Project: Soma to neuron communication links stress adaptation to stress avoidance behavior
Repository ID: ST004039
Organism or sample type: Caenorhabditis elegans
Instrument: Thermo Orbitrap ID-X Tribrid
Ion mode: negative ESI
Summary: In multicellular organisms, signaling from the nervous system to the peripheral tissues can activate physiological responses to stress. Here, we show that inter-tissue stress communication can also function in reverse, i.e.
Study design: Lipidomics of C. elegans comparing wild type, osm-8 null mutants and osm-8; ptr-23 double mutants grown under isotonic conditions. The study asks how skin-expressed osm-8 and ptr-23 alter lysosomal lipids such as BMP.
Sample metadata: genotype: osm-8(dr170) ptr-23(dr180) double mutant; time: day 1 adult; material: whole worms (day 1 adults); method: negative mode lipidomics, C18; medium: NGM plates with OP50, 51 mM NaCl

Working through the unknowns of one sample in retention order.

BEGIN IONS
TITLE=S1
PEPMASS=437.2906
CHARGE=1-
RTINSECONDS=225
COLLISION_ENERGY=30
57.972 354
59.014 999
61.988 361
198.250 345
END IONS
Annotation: Ion formula probably C25H41O6-. The spectrum may be mixed.

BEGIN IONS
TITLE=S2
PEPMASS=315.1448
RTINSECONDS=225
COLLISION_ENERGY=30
59.014 999 C2H3O2-
87.009 297 C3H3O3-
255.234 256
263.176 134
271.111 129
274.146 145
315.146 322 C15H23O7- precursor
END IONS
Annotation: Ion formula probably C15H23O7-. A better scan would help confirm this. The spectrum may be mixed.

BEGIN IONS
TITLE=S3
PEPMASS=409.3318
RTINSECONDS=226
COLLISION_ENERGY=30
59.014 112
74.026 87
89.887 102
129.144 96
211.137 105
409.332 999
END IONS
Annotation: Ion formula probably C25H45O4-. A better scan would help confirm this.

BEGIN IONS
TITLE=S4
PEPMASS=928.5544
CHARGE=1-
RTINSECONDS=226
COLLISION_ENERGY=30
152.996 136 C3H6O5P-
168.044 140 C4H11NO4P-
277.217 238 C18H29O2-
279.234 555
281.249 999 C18H33O2-
282.256 136
854.521 380 C45H77NO12P- loss of C3H6O2
END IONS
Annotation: Ion formula probably C48H83NO14P-. This ion alone may not settle the call.

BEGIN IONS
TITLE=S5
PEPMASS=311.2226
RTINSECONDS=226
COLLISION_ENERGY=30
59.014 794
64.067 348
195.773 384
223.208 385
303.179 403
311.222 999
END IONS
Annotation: Ion formula probably C18H31O4-. The spectrum may be mixed.

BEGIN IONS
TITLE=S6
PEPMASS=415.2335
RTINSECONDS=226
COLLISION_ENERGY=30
58.013 115
59.014 999 C2H3O2-
87.009 181 C3H3O3-
143.072 151 C7H11O3-
405.192 103
END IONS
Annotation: Ion formula probably C21H35O8-. The spectrum may be mixed.

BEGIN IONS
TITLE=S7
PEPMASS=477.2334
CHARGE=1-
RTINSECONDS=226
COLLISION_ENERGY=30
59.014 999 C2H3O2-
97.066 586 C6H9O-
270.176 286
417.387 251
END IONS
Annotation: Composition C22H37O11-; not identified further. A better scan would help confirm this. The spectrum may be mixed.

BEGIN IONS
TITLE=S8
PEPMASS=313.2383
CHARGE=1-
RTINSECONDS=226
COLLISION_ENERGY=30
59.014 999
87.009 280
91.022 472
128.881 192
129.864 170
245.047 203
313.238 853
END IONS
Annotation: No confident match or formula. The spectrum may be mixed.

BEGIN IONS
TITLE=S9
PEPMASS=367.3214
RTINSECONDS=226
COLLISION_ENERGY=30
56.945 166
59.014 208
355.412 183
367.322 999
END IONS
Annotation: Ion formula probably C23H43O3-. A better scan would help confirm this. The spectrum may be mixed.

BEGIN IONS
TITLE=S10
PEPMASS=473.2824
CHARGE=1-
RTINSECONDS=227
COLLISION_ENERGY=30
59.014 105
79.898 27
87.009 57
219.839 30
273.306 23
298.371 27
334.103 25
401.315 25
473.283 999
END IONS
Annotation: Ranked ion formulas (unconfirmed): C28H42O4P- 0.17.

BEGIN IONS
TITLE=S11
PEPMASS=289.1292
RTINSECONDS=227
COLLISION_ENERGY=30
53.024 96
59.014 999 C2H3O2-
79.994 91
82.013 88
97.065 141 C6H9O- loss of C7H12O6
153.008 123
261.011 96
289.129 140 C13H21O7- precursor
END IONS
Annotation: Composition C13H21O7-; not identified further. A better scan would help confirm this. The spectrum may be mixed.

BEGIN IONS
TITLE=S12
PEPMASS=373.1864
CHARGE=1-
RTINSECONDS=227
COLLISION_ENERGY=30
57.035 229 C3H5O-
59.014 999 C2H3O2-
87.009 196 C3H3O3-
277.220 448
END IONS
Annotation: Ion formula probably C18H29O8-.

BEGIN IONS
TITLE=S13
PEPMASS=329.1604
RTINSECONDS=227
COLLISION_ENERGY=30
59.014 999 C2H3O2-
87.009 257 C3H3O3-
143.072 298 C7H11O3- loss of C9H14O4
329.162 742 C16H25O7- precursor
END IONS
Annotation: Composition C16H25O7-; not identified further. A better scan would help confirm this. The spectrum may be mixed.

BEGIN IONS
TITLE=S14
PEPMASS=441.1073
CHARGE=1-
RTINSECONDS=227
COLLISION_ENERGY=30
59.014 159 C2H3O2-
68.062 62
187.922 56
225.006 83 C9H6ClN2O3-
277.216 59
293.072 77
357.015 164
381.338 86
425.077 999 C19H14ClN6O4- loss of CH4
441.110 122 C20H18ClN6O4- precursor
END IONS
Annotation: Ion formula probably C20H18ClN6O4-. A better scan would help confirm this. The spectrum may be mixed.
Ranked candidates for C20H18N6O4 [M+Cl]-: CC(=O)OCCN(CCC#N)c1ccc(N=Nc2ccc([N+](=O)[O-])cc2C#N)cc1 29% | none of these 71%

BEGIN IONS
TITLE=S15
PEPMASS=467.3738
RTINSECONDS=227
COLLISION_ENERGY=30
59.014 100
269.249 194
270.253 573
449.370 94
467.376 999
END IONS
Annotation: Ion formula probably C28H51O5-. A better scan would help confirm this. The spectrum may be mixed.

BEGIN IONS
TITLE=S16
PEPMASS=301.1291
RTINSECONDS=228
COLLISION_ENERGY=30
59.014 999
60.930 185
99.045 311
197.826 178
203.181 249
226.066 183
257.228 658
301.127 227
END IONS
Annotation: Ion formula probably C14H21O7-. A better scan would help confirm this. The spectrum may be mixed.

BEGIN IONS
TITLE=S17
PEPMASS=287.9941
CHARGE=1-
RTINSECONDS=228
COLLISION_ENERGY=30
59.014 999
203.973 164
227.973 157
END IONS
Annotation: Mass differences fit C2H4O2 to 227.973. Ranked ion formulas (unconfirmed): C8H8N3O5P2- 0.68; C6H11NO8PS- 0.22. Top candidate: [M-H]- of C8H9N3O5P2. Under C8H8N3O5P2-: main product ions: 227.973 C6H4N3O3P2-, 203.973 C4H4N3O3P2-, 59.014 C2H3O2-.

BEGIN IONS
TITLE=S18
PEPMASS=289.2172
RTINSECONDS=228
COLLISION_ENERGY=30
59.014 999 C2H3O2-
87.009 105
97.066 127 C6H9O- loss of C13H20O
113.061 108 C6H9O2- loss of C13H20
234.207 79
END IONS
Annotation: Ion formula probably C19H29O2-. The spectrum may be mixed.

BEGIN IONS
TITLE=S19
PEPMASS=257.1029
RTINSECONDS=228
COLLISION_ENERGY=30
84.952 395
87.009 489 C3H3O3- loss of C9H14O3
87.023 357
137.062 451
153.093 660 C9H13O2- loss of C3H4O4
184.082 351
213.114 525 C11H17O4- loss of CO2
257.103 999 C12H17O6- precursor
END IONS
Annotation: Ion formula probably C12H17O6-. The spectrum may be mixed.

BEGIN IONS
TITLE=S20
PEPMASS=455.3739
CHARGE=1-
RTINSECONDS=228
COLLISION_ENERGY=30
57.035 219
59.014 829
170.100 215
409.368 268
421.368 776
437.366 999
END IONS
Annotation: Composition C27H51O5-; not identified further.

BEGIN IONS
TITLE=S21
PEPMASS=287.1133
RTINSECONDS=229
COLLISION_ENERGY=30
59.014 999 C2H3O2-
61.900 67
73.029 68 C3H5O2-
82.981 70
87.009 102 C3H3O3-
97.066 73 C6H9O- loss of C7H10O6
203.975 75
227.975 140
255.184 72
287.114 179 C13H19O7- precursor
END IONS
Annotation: Ion formula probably C13H19O7-. The spectrum may be mixed.

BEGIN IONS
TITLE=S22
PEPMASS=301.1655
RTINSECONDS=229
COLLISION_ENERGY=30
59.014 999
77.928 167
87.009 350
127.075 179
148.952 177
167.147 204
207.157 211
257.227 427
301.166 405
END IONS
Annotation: Ion formula probably C15H25O6-. The spectrum may be mixed.

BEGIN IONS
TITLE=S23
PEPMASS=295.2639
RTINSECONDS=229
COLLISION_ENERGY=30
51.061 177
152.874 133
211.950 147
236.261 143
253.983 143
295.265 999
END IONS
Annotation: Ion formula probably C19H35O2-. A better scan would help confirm this.

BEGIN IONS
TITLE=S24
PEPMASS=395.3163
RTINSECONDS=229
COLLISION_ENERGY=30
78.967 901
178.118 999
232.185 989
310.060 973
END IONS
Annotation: Ion formula probably C24H43O4-. A better scan would help confirm this. The spectrum may be mixed.

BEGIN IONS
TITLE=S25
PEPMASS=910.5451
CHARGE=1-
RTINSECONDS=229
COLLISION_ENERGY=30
171.103 428 C9H15O3-
179.139 376
224.070 539 C7H15NO5P-
277.217 602 C18H29O2-
279.234 999 C18H31O2-
281.247 982
301.218 649
571.224 399
604.017 436
836.502 680
END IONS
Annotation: Ion formula probably C48H81NO13P-. A better scan would help confirm this.

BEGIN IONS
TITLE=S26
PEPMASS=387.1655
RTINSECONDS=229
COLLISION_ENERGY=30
59.014 999 C2H3O2-
97.985 182
99.045 269 C5H7O2-
117.899 202
215.180 191
240.010 194
END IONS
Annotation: Ion formula probably C18H27O9-. The spectrum may be mixed.

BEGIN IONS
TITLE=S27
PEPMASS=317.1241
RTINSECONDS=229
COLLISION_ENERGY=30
57.035 334 C3H5O-
59.014 999 C2H3O2-
87.009 322 C3H3O3-
99.045 598 C5H7O2-
113.061 205 C6H9O2-
143.072 170 C7H11O3- loss of C7H10O5
304.300 137
END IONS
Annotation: Ion formula probably C14H21O8-. The spectrum may be mixed.

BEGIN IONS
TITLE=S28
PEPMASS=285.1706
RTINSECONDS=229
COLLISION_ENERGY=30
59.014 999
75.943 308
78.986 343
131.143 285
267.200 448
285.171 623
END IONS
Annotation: Ion formula probably C15H25O5-. A better scan would help confirm this. The spectrum may be mixed.

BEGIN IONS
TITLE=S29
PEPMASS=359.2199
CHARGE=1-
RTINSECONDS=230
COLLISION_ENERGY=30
57.035 119 C3H5O-
59.014 999 C2H3O2-
105.023 89
219.808 77
277.217 588 C18H29O2- loss of C2H3NaO2
END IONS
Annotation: Ion formula probably C20H32NaO4-. This ion alone may not settle the call. The spectrum may be mixed.

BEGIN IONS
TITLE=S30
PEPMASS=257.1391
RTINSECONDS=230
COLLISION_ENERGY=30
58.974 271
59.014 367 C2H3O2- loss of C11H18O3
87.009 511 C3H3O3- loss of C10H18O2
145.986 322
153.093 473 C9H13O2- loss of C4H8O3
155.072 364 C8H11O3- loss of C5H10O2
195.103 323 C11H15O3- loss of C2H6O2
197.080 266
224.249 230
257.140 999 C13H21O5- precursor
END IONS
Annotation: Ion formula probably C13H21O5-. The spectrum may be mixed.

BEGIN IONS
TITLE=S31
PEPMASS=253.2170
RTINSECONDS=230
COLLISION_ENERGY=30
59.014 106 C2H3O2- loss of C14H26
157.098 81
171.103 126
209.154 561 C13H21O2- loss of C3H8
253.217 999 C16H29O2- precursor
END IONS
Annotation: Ion C16H29O2-, likely [M-H]- of C16H30O2; structure open. The spectrum may be mixed.

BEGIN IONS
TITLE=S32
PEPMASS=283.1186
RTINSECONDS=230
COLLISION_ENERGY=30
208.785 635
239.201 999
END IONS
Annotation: Ion formula probably C14H19O6-. A better scan would help confirm this. The spectrum may be mixed.

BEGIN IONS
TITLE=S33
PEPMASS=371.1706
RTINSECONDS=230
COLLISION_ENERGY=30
59.014 999 C2H3O2-
64.945 276
87.009 299 C3H3O3-
87.045 305 C4H7O2-
89.869 313
123.166 244
257.182 271
337.274 361
END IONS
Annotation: Ion formula probably C18H27O8-. The spectrum may be mixed.

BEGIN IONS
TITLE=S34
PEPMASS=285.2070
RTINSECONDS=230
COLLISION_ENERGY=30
59.014 652 C2H3O2-
64.891 149
72.962 138
87.008 304 C3H3O3- loss of C13H26O
148.911 149
195.871 204
285.208 999 C16H29O4- precursor
END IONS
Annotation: Ion formula probably C16H29O4-. The spectrum may be mixed.
